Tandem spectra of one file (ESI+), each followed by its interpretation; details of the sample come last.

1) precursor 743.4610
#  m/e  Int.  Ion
1  184.073  100  C5H15NO4P+
2  519.282  46  C24H44N2O8P+
3  573.489  87
4  574.486  43  C36H64NO4+ loss of C2H4NO6P
5  603.540  44
6  705.504  41
ID: A weak lead: PS 32:5, C38H64NO10P, [M+NH4]+. Confidence 0.55. Eluted at 561 s.

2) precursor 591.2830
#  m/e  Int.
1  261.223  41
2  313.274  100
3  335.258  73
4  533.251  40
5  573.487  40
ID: Likely siloxane background ion. This scan alone may not settle the call. Confidence 0.93. Eluted at 589 s.

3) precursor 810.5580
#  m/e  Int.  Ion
1  184.074  100
2  185.077  6
3  634.578  3
4  652.587  4
5  683.448  3
6  776.521  10  C44H75NO8P+ loss of CH6O
7  777.521  7
8  792.513  11
9  793.520  6
10  794.531  3
ID: Best ion formula, uncertain: C45H81NO9P+. Eluted at 574 s.

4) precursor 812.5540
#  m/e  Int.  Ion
1  184.074  100
2  185.076  7
3  652.587  3
4  684.427  2
5  778.535  14
6  779.542  6
7  780.542  2
8  794.531  13  C44H77NO9P+ loss of H2O
9  795.535  7
10  796.545  3
ID: A weak lead: PC 36:5;O2, C44H78NO10P, [M+H]+. Confidence 0.65. Eluted at 620 s.

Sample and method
Sample origin: Camellia sinensis
Sample: material: green tea
Title: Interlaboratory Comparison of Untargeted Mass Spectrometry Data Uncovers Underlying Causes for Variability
